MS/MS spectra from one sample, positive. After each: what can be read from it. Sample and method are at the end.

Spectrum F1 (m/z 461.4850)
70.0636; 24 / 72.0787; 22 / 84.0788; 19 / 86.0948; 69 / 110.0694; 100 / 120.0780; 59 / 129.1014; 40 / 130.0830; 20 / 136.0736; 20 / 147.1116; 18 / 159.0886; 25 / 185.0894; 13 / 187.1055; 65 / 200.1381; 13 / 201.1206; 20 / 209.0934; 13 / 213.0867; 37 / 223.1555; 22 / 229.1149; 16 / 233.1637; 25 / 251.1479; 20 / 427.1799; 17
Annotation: Low-mass fragments fit 86.0948 C5H12N+, 84.0788 C5H10N+, 72.0787 C4H10N+, 70.0636 C4H8N+. Often a marker: 86.0948 (leucine or isoleucine immonium), 84.0788 (lysine or pipecolate immonium), 70.0636 (proline immonium); isomers are possible. RT = 3.6 min

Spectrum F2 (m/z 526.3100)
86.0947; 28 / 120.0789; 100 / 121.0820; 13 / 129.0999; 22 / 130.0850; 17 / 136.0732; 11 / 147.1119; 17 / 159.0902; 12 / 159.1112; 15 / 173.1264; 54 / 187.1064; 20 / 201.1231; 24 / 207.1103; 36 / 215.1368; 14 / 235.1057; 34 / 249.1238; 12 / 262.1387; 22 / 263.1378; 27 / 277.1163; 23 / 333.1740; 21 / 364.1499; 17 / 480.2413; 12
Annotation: Low-mass fragments fit 86.0947 C5H12N+. Often a marker: 86.0947 (leucine or isoleucine immonium); isomers are possible. RT = 3.7 min

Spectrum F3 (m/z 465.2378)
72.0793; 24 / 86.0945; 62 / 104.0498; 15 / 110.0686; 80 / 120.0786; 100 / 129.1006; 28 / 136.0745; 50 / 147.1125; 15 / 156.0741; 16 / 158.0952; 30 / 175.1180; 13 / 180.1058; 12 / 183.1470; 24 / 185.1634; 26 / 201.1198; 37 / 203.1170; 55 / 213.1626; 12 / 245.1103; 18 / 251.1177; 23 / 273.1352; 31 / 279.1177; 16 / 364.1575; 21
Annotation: Low-mass fragments fit 86.0945 C5H12N+, 72.0793 C4H10N+. Often a marker: 86.0945 (leucine or isoleucine immonium); isomers are possible. RT = 3.7 min

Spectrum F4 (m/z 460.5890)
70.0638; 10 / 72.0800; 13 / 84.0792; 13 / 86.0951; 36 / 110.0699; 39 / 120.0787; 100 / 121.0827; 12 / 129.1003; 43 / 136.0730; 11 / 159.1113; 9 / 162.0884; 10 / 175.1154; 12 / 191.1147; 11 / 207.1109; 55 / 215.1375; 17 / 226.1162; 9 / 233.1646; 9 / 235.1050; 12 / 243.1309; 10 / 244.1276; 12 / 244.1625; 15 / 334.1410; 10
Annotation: Low-mass fragments fit 86.0951 C5H12N+, 84.0792 C5H10N+, 72.0800 C4H10N+, 70.0638 C4H8N+. Often a marker: 86.0951 (leucine or isoleucine immonium); isomers are possible. RT = 3.7 min

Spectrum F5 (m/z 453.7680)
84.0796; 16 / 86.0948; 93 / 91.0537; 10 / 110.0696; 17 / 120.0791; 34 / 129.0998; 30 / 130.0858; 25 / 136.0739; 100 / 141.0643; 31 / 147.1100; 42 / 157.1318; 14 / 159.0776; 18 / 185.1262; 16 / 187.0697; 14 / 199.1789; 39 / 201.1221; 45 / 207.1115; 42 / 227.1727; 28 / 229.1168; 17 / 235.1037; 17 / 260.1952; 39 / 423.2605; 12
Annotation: Low-mass fragments fit 147.1100 C6H15N2O2+, 86.0948 C5H12N+, 84.0796 C5H10N+. Often a marker: 86.0948 (leucine or isoleucine immonium), 84.0796 (lysine or pipecolate immonium); isomers are possible. RT = 3.6 min

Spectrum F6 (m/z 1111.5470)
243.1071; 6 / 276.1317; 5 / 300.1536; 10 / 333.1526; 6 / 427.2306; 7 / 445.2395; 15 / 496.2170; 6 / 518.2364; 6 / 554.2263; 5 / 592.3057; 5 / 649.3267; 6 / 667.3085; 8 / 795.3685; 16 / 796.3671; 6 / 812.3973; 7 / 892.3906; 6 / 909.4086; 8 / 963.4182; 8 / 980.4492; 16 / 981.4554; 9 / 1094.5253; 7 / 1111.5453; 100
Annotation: Neutral losses: NH3 to 1094.5253. RT = 3.7 min

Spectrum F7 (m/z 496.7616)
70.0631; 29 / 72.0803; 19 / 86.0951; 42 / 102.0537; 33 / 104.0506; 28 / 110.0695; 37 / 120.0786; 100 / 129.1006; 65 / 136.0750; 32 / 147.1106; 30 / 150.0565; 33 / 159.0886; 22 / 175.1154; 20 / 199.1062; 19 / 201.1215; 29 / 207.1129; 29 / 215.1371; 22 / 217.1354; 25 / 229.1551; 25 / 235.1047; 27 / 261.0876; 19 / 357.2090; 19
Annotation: Low-mass fragments fit 102.0537 C4H8NO2+, 86.0951 C5H12N+, 72.0803 C4H10N+, 70.0631 C4H8N+. Often a marker: 86.0951 (leucine or isoleucine immonium), 70.0631 (proline immonium); isomers are possible. RT = 3.6 min

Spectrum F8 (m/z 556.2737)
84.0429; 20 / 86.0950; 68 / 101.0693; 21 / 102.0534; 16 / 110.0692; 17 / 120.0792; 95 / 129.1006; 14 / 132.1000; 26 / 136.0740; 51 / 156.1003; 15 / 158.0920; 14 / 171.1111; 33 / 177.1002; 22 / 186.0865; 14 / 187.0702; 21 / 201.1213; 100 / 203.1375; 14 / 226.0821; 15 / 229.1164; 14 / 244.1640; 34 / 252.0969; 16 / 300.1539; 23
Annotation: Low-mass fragments fit 102.0534 C4H8NO2+, 101.0693 C4H9N2O+, 86.0950 C5H12N+. Often a marker: 86.0950 (leucine or isoleucine immonium); isomers are possible. RT = 3.6 min

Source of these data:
Organism or sample type: Mus musculus
Mass spectrometer: maXis
Extract: 50% methanol
Treatment: Salmonella infection
Method: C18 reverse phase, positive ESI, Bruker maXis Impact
Sex: female
Health: unhealthy (Salmonella infected)
Time: day 15
Material: feces
Data set: SEED - Mouse Fecal Samples
Tags: mouse, fecal, CMI, SEED
